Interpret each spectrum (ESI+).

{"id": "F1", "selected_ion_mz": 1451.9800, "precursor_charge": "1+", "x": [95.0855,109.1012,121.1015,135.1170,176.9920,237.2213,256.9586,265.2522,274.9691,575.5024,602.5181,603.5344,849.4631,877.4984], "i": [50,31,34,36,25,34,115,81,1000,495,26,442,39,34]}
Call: C79H146NaO17P2+; most likely C79H146O17P2 as [M+Na]+. No structure assigned. Likely class: Glycerophospholipids. Retention time: 4067 s.
Peak formulas, by exact mass: 95.0855: C7H11+ | 256.9586: C3H8NaO8P2+

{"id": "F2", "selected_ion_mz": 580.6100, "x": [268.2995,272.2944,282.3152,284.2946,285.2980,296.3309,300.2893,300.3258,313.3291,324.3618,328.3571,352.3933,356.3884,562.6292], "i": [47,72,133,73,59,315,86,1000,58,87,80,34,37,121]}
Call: Reads as inorganic or metal-containing ion. A better scan would help confirm this. Retention time: 4068 s.

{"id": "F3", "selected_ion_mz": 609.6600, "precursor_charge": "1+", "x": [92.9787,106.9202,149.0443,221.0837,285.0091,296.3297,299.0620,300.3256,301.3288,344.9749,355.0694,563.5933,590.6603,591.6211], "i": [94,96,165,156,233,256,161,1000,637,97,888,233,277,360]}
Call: Reads as inorganic or metal-containing ion. A better scan would help confirm this. Retention time: 4071 s.

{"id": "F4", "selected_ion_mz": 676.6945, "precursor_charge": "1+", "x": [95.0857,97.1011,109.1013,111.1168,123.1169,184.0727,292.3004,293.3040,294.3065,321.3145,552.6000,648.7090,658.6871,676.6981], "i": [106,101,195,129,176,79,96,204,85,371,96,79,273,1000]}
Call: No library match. No confident formula. Losses from the precursor: H2O to 658.6871. Low-mass fragments fit 123.1169 C9H15+, 111.1168 C8H15+, 109.1013 C8H13+, 97.1011 C7H13+, 95.0857 C7H11+. Retention time: 4079 s.

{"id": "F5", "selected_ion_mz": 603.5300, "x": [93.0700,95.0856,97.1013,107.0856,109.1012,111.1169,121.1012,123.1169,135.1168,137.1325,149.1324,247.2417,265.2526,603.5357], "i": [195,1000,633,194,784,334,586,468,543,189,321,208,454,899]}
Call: Best ion formula, uncertain: C39H71O4+. A better scan would help confirm this. Retention time: 4082 s.
Peak formulas, by exact mass: 93.0700: C7H9+ | 95.0856: C7H11+ | 97.1013: C7H13+ | 107.0856: C8H11+ | 109.1012: C8H13+ | 111.1169: C8H15+ | 121.1012: C9H13+ | 123.1169: C9H15+ | 135.1168: C10H15+ | 137.1325: C10H17+ | 149.1324: C11H17+ | 247.2417: C18H31+ | 265.2526: C18H33O+ | 603.5357: C39H71O4+ (precursor)

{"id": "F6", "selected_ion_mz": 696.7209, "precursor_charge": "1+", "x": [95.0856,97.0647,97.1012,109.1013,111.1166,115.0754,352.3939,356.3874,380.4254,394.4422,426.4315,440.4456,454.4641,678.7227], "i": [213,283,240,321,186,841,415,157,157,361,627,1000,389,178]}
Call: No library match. Candidate ion formulas, none certain: C45H94NO3+, score 0.47. Low-mass fragments fit 111.1166 C8H15+, 109.1013 C8H13+, 97.1012 C7H13+, 95.0856 C7H11+. Retention time: 4088 s.

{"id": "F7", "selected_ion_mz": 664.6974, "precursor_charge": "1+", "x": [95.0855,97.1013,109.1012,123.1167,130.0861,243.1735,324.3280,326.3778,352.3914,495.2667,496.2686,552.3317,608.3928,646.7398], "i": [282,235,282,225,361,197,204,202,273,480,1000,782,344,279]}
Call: Best ion formula, uncertain: C44H90NO2+. A better scan would help confirm this. Retention time: 4089 s.

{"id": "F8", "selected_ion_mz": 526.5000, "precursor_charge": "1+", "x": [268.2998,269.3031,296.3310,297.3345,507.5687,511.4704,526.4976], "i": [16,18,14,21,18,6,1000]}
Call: Reads as inorganic or metal-containing ion. A better scan would help confirm this. Retention time: 4090 s.

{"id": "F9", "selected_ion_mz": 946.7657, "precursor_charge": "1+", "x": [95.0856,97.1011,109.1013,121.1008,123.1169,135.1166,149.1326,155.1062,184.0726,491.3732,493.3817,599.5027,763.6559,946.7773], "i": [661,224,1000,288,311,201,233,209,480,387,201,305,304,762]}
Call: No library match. No confident formula. Low-mass fragments fit 149.1326 C11H17+, 135.1166 C10H15+, 123.1169 C9H15+, 121.1008 C9H13+, 109.1013 C8H13+, 97.1011 C7H13+, 95.0856 C7H11+. Retention time: 4094 s.

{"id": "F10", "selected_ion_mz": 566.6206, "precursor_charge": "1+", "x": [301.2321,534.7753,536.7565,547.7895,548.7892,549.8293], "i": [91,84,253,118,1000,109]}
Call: Reads as inorganic or metal-containing ion. A better scan would help confirm this. Retention time: 4095 s.

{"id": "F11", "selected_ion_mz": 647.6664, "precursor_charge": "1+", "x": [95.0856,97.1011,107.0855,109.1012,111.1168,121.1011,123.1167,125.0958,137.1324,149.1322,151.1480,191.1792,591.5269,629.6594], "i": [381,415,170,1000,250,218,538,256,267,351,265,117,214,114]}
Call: C44H87O2+; most likely C44H86O2 as [M+H]+. No structure assigned. Retention time: 4099 s.
Peak formulas, by exact mass: 95.0856: C7H11+ | 97.1011: C7H13+ | 107.0855: C8H11+ | 109.1012: C8H13+ | 111.1168: C8H15+ | 121.1011: C9H13+ | 123.1167: C9H15+ | 125.0958: C8H13O+ | 137.1324: C10H17+ | 149.1322: C11H17+ | 151.1480: C11H19+ | 191.1792: C14H23+ | 629.6594: C44H85O+ (H2O lost)

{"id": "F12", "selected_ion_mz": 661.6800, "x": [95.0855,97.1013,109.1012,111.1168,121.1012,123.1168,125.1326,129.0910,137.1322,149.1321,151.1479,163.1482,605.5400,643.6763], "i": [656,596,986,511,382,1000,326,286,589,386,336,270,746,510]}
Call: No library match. No confident formula. Low-mass fragments fit 163.1482 C12H19+, 151.1479 C11H19+, 149.1321 C11H17+, 137.1322 C10H17+, 125.1326 C9H17+, 123.1168 C9H15+, 121.1012 C9H13+, 111.1168 C8H15+, 109.1012 C8H13+, 97.1013 C7H13+, 95.0855 C7H11+. Retention time: 4102 s.

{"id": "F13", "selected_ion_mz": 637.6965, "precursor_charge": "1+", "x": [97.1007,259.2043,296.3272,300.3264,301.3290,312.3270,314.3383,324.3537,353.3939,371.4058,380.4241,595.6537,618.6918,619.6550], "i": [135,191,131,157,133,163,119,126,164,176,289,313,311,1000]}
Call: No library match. No confident formula. Losses from the precursor: C3H6 to 595.6537. Low-mass fragments fit 97.1007 C7H13+. Retention time: 4107 s.

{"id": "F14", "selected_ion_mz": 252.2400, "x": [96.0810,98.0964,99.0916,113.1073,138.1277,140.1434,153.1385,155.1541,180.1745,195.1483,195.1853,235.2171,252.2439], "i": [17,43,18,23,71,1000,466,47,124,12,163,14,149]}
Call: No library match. No confident formula. Retention time: 4107 s.

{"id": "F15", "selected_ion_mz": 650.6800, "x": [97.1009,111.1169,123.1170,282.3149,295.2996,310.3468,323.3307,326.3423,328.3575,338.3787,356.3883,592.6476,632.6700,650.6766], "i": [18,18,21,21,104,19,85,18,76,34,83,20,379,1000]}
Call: Best ion formula, uncertain: C43H88NO2+. A better scan would help confirm this. Retention time: 4107 s.
Peak formulas, by exact mass: 97.1009: C7H13+ | 111.1169: C8H15+ | 123.1170: C9H15+ | 282.3149: C19H40N+ | 295.2996: C20H39O+ | 310.3468: C21H44N+ | 323.3307: C22H43O+ | 326.3423: C21H44NO+ | 328.3575: C21H46NO+ | 338.3787: C23H48N+ | 356.3883: C23H50NO+ | 632.6700: C43H86NO+ (H2O lost) | 650.6766: C43H88NO2+ (precursor)

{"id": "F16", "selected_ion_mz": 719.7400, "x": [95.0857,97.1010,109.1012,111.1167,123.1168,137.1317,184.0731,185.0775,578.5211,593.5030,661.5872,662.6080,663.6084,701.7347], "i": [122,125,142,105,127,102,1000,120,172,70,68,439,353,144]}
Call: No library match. No confident formula. Losses from the precursor: H2O to 701.7347. Low-mass fragments fit 123.1168 C9H15+, 111.1167 C8H15+, 109.1012 C8H13+, 97.1010 C7H13+, 95.0857 C7H11+. Retention time: 4113 s.

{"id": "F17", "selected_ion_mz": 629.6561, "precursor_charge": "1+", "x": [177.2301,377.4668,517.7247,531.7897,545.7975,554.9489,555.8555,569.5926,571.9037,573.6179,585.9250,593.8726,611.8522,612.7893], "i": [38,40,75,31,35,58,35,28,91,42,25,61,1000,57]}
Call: Best ion formula, uncertain: C44H85O+. A better scan would help confirm this. Retention time: 4115 s.

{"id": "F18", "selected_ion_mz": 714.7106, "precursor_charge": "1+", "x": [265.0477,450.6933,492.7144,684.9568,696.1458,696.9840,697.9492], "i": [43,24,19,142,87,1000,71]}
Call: Ion formula C48H92NO2+; adduct and structure open. A better scan would help confirm this. Much of the strong signal is not assigned to this ion. Retention time: 4116 s.

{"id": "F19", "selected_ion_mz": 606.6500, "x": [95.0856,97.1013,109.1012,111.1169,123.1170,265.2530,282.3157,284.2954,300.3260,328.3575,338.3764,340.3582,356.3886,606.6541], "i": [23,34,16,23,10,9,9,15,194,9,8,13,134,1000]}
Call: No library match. Candidate ion formulas, none certain: C41H84NO+, score 0.12. Low-mass fragments fit 123.1170 C9H15+, 111.1169 C8H15+, 109.1012 C8H13+, 97.1013 C7H13+, 95.0856 C7H11+. Retention time: 4116 s.

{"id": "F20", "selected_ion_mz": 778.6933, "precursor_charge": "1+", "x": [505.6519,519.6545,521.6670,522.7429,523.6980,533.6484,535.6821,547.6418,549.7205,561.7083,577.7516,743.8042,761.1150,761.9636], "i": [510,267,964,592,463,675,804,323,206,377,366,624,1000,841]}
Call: Best ion formula, uncertain: C48H92NO6+. A better scan would help confirm this. Retention time: 4117 s.

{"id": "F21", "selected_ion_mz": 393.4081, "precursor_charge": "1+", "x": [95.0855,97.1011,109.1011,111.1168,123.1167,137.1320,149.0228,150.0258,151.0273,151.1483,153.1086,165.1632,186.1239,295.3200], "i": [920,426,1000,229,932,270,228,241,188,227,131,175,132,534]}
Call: C27H53O+; most likely C27H52O as [M+H]+. No structure assigned. Retention time: 4117 s.
Peak formulas, by exact mass: 95.0855: C7H11+ | 97.1011: C7H13+ | 109.1011: C8H13+ | 111.1168: C8H15+ | 123.1167: C9H15+ | 137.1320: C10H17+ | 151.1483: C11H19+ | 165.1632: C12H21+
Chance of each structure for C27H52O [M+H]+: heptacos-18-en-2-one, CCCCCCCCC=CCCCCCCCCCCCCCCCC(C)=O 9% | CCCCCCCCC=CCCCCCCCCCCCC(=O)CCCCC (in silico) 4% | heptacos-18-en-10-one, CCCCCCCCC=CCCCCCCCC(=O)CCCCCCCCC 3% | CCCCCCCCC=CCCCCCCCCCCCCCC(=O)CCC (in silico) 3% | none of these 81%

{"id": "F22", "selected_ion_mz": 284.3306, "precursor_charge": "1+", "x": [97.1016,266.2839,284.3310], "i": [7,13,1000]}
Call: Best ion formula, uncertain: C19H42N+. A better scan would help confirm this. Retention time: 4117 s.

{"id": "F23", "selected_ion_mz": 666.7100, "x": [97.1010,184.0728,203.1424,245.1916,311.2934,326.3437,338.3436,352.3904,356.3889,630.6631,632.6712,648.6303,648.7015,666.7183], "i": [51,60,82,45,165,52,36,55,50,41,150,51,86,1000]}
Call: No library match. No confident formula. Losses from the precursor: H2O to 648.7015. Low-mass fragments fit 97.1010 C7H13+. Retention time: 4120 s.

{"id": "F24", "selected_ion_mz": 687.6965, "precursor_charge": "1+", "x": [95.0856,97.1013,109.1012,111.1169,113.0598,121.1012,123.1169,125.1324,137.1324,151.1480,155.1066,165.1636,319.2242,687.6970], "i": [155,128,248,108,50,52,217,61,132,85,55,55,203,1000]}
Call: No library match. No confident formula. Low-mass fragments fit 165.1636 C12H21+, 151.1480 C11H19+, 137.1324 C10H17+, 125.1324 C9H17+, 123.1169 C9H15+, 121.1012 C9H13+, 111.1169 C8H15+, 109.1012 C8H13+, 97.1013 C7H13+, 95.0856 C7H11+. Retention time: 4123 s.

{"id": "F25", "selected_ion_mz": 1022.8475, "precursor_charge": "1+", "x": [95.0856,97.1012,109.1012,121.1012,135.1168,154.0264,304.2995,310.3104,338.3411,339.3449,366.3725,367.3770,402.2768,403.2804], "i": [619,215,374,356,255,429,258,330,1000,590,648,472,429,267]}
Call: Best ion formula, uncertain: C68H112NO5+. This ion alone may not settle the call. Retention time: 4124 s.
Peak formulas, by exact mass: 95.0856: C7H11+ | 97.1012: C7H13+ | 109.1012: C8H13+ | 121.1012: C9H13+ | 135.1168: C10H15+ | 154.0264: C7H6O4+• | 304.2995: C21H38N+ | 310.3104: C20H40NO+ | 338.3411: C22H44NO+ | 366.3725: C24H48NO+

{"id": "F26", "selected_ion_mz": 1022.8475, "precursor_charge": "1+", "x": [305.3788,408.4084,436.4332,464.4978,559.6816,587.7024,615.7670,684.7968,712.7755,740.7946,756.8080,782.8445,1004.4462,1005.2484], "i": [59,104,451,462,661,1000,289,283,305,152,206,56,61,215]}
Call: Best ion formula, uncertain: C68H112NO5+. This ion alone may not settle the call. Retention time: 4125 s.

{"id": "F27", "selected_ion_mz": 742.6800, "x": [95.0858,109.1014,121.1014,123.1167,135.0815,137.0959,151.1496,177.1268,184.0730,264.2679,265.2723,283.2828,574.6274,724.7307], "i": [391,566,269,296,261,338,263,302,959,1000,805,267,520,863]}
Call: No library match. No confident formula. Low-mass fragments fit 135.0815 C9H11O+, 123.1167 C9H15+, 121.1014 C9H13+, 109.1014 C8H13+, 95.0858 C7H11+. Retention time: 4127 s.

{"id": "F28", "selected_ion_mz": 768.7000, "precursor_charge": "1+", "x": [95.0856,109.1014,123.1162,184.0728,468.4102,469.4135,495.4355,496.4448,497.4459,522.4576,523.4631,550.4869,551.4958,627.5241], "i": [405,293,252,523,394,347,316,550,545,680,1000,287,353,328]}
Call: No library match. No confident formula. Low-mass fragments fit 109.1014 C8H13+, 95.0856 C7H11+. Retention time: 4129 s.

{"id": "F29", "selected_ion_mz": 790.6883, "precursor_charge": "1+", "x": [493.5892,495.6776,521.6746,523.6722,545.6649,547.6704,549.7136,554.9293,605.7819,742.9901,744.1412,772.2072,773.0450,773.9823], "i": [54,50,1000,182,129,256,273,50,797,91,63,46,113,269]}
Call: Ion formula C49H92NO6+; adduct and structure open. A better scan would help confirm this. Much of the strong signal is not assigned to this ion. Retention time: 4130 s.

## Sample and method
Sample origin: Homo sapiens
Acquired on: LTQ Orbitrap Velos
Study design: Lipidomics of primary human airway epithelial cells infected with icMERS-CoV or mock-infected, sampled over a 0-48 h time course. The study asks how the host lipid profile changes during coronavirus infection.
Sample: method: lipidomics LC-MS/MS positive mode, HSS T3 column, LTQ Orbitrap Velos; material: primary human airway epithelial cells; time: 12 h; treatment: mock infection
Data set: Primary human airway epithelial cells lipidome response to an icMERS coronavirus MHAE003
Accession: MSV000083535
